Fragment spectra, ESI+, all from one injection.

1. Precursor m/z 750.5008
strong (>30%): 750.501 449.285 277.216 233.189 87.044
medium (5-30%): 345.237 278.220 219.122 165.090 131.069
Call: Tentatively CCCCCCCCc1ccc(OCCOCCOCCOCCOCCOCCOCCOCCOCCOCCOCCOC(C)=O)cc1 or a related isomer (C38H68O13, [M+NH4]+). (p = 0.51). RT = 427 s.
Ranked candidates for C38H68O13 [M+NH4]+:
- CCCCCCCCc1ccc(OCCOCCOCCOCCOCCOCCOCCOCCOCCOCCOCCOC(C)=O)cc1 30%
- CC(=O)OCCOCCOCCOCCOCCOCCOCCOCCOCCOCCOCCOc1ccc(C(C)(C)CC(C)(C)C)cc1 (in silico) 11%
- something else 59%
Peaks:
- 87.044 C4H7O2+
- 131.069 C6H11O3+
- 165.090 C10H13O2+
- 219.122 C10H19O5+
- 233.189 C16H25O+
- 277.216 C18H29O2+
- 750.501 precursor

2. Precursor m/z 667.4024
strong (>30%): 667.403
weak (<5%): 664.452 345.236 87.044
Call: The ion is C34H60NaO11+. This ion alone may not settle the call. RT = 427 s

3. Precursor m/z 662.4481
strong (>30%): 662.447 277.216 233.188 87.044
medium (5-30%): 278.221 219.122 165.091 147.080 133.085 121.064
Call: Tentatively CCCCCCCCc1ccc(OCCOCCOCCOCCOCCOCCOCCOCCOCCOC(C)=O)cc1 or a related isomer (C34H60O11, [M+NH4]+). (p = 0.52). RT = 427 s.
Ranked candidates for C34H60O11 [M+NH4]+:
- CCCCCCCCc1ccc(OCCOCCOCCOCCOCCOCCOCCOCCOCCOC(C)=O)cc1 22%
- CC(=O)OCCOCCOCCOCCOCCOCCOCCOCCOCCOc1ccc(C(C)(C)CC(C)(C)C)cc1 (in silico) 6%
- something else 72%
Peaks:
- 87.044 C4H7O2+
- 121.064 C8H9O+
- 133.085 C6H13O3+
- 147.080 C10H11O+
- 165.091 C10H13O2+
- 219.122 C10H19O5+
- 233.188 C16H25O+
- 277.216 C18H29O2+
- 662.447 precursor

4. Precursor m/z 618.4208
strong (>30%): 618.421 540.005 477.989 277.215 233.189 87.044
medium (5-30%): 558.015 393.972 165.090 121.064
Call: Tentatively CCCCCCCCc1ccc(OCCOCCOCCOCCOCCOCCOCCOCCOC(C)=O)cc1 or a related isomer (C32H56O10, [M+NH4]+). (p = 0.51). RT = 429 s.
Ranked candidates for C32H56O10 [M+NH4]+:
- CCCCCCCCc1ccc(OCCOCCOCCOCCOCCOCCOCCOCCOC(C)=O)cc1 28%
- CC(=O)OCCOCCOCCOCCOCCOCCOCCOCCOc1ccc(C(C)(C)CC(C)(C)C)cc1 (in silico) 11%
- something else 61%
Peaks:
- 87.044 C4H7O2+
- 121.064 C8H9O+
- 165.090 C10H13O2+
- 233.189 C16H25O+
- 277.215 C18H29O2+
- 618.421 precursor

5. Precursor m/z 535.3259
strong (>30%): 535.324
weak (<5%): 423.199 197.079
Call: Ion formula probably C28H48NaO8+. This scan alone may not settle the call. (p = 0.81). RT = 431 s.
Peaks:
- 197.079 C10H13O4+
- 423.199 C20H32NaO8+
- 535.324 precursor

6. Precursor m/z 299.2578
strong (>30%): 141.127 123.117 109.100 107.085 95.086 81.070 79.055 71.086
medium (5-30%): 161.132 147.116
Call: Tentatively 10-Oxooctadecanoic acid, CCCCCCCCC(=O)CCCCCCCCC(=O)O (C18H34O3, [M+H]+). (p = 0.65). RT = 432 s.
Ranked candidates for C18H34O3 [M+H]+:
- 10-Oxooctadecanoic acid, CCCCCCCCC(=O)CCCCCCCCC(=O)O 65%
- something else 35%
Peaks:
- 71.086 C5H11+
- 79.055 C6H7+
- 81.070 C6H9+
- 95.086 C7H11+
- 107.085 C8H11+
- 109.100 C8H13+
- 123.117 C9H15+
- 141.127 C9H17O+
- 147.116 C11H15+
- 161.132 C12H17+

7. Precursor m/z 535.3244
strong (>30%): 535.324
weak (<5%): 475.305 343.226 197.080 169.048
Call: Ion formula probably C28H48NaO8+. This scan alone may not settle the call. (p = 0.82). RT = 433 s.
Peaks:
- 169.048 C8H9O4+
- 197.080 C10H13O4+
- 475.305 C28H43O6+ (loss of H5NaO2)
- 535.324 precursor

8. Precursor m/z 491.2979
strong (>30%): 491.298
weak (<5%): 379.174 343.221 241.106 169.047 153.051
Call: Ion C26H44NaO7+, likely [M+Na]+ of C26H44O7; structure open. (p = 0.72). RT = 434 s.
Peaks:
- 153.051 C6H10NaO3+
- 169.047 C6H10NaO4+
- 241.106 C12H17O5+
- 491.298 precursor

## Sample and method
Organism: Homo sapiens
MS platform: maXis
Preparation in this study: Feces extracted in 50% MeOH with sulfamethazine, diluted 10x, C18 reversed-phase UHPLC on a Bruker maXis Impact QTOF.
Method: C18 RP-UHPLC, Bruker maXis Impact
Clinical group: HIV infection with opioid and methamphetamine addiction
Treatment: with buffer
Material: feces
Extract: 50% methanol
Title: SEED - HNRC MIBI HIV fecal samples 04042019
